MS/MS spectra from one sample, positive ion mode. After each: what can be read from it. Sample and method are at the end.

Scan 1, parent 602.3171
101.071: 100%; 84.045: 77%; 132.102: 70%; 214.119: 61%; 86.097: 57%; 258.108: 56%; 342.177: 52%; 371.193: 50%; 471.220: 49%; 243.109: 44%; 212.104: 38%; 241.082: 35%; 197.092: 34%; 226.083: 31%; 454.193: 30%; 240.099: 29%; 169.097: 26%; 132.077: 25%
Small ions: 169.097 C8H13N2O2+, 132.102 C6H14NO2+, 101.071 C4H9N2O+, 86.097 C5H12N+, 84.045 C4H6NO+. No confident formula. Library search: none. Retention time: 99 s.

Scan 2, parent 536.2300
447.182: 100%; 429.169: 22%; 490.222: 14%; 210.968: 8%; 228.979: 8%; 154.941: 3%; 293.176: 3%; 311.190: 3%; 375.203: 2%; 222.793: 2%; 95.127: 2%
Ranked ion formulas (unconfirmed): C25H39NNaO8S+, score 0.16. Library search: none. Retention time: 295 s.

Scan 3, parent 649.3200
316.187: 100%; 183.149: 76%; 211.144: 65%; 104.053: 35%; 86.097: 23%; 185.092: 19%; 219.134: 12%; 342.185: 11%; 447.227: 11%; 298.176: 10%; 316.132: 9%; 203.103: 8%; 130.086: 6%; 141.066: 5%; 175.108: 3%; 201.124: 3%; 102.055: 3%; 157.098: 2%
Likely formula C27H48N6O10S ([M+H]+, ion C27H49N6O10S+). Class: Carboxylic acids and derivatives. Retention time: 126 s.
Peak formulas, by exact mass: m/z 86.097 C5H12N+; m/z 104.053 C4H10NS+; m/z 130.086 C6H12NO2+; m/z 141.066 C6H9N2O2+; m/z 183.149 C10H19N2O+; m/z 185.092 C8H13N2O3+; m/z 203.103 C8H15N2O4+; m/z 211.144 C11H19N2O2+; m/z 219.134 C9H19N2O4+; m/z 298.176 C14H24N3O4+; m/z 316.187 C14H26N3O5+

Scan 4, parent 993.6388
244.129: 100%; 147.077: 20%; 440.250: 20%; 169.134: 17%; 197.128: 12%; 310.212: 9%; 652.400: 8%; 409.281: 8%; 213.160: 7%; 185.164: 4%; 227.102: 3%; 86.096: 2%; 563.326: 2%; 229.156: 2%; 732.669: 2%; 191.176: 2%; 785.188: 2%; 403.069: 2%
Small ions: 169.134 C9H17N2O+, 147.077 C5H11N2O3+. No confident formula. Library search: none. Retention time: 132 s.

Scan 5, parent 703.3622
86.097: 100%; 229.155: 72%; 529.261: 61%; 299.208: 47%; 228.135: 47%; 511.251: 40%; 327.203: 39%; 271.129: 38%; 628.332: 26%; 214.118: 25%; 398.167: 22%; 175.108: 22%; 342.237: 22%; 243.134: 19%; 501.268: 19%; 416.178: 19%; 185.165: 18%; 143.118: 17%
Precursor loses C2H5NO2 to 628.332. Small ions: 143.118 C7H15N2O+, 86.097 C5H12N+. No confident formula. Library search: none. Retention time: 129 s.

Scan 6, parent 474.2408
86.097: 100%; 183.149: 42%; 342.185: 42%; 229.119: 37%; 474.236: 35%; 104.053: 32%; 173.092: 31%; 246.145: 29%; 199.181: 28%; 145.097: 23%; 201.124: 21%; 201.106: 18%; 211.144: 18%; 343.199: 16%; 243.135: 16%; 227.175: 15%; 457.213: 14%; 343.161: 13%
Precursor loses NH3 to 457.213. Small ions: 173.092 C7H13N2O3+, 145.097 C6H13N2O2+, 86.097 C5H12N+. Ranked ion formulas (unconfirmed): C20H36N5O6S+, score 0.10. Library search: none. Retention time: 99 s.

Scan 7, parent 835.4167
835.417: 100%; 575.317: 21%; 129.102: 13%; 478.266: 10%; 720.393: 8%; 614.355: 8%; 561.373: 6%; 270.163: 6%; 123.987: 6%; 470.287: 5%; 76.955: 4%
Likely formula C36H60N8O13 ([M+Na]+, ion C36H60N8NaO13+). This ion alone may not settle the call. Retention time: 129 s.
Peak formulas, by exact mass: m/z 123.987 CH2NO6+; m/z 129.102 C6H13N2O+; m/z 270.163 C18H22O2+•; m/z 835.417 C36H60N8NaO13+ (precursor)

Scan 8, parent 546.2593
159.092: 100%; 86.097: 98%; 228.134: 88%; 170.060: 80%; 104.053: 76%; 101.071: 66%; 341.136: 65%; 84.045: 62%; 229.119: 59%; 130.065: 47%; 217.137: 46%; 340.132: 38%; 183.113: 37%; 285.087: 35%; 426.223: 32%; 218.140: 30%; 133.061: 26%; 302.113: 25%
Likely formula C23H39N5O8S ([M+H]+, ion C23H40N5O8S+). Class: Polypeptides. This scan alone may not settle the call. Retention time: 122 s.
Structure candidates for C23H39N5O8S [M+H]+, most likely first: CSCCC(NC(=O)C1CCCN1C(=O)C(N)CCC(=O)O)C(=O)NC(CC(C)C)C(=O)NCC(=O)O (in silico) (10%); CCC(C)C(NC(=O)C(CCSC)NC(=O)C1CCCN1C(=O)C(N)CCC(=O)O)C(=O)NCC(=O)O (in silico) (4%); not listed (86%)
Peak formulas, by exact mass: m/z 84.045 C4H6NO+; m/z 86.097 C5H12N+; m/z 101.071 C4H9N2O+; m/z 104.053 C4H10NS+; m/z 130.065 C9H8N+; m/z 133.061 C4H9N2O3+; m/z 159.092 C10H11N2+; m/z 183.113 C9H15N2O2+; m/z 217.137 C10H21N2OS+; m/z 218.140 C11H16N5+; m/z 228.134 C10H18N3O3+; m/z 229.119 C10H17N2O4+; m/z 302.113 C7H20N5O6S+; m/z 340.132 C15H22N3O4S+; m/z 426.223 C20H32N3O7+

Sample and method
Organism or sample type: Pseudomonas chlororaphis
Instrument: Q Exactive
Preparation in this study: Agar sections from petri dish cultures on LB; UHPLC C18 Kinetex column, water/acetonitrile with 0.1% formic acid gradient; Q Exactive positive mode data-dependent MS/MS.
Run details: genotype: wild type; time: 48 h; medium: LB agar
Study: Pseud Bac timecourse 2
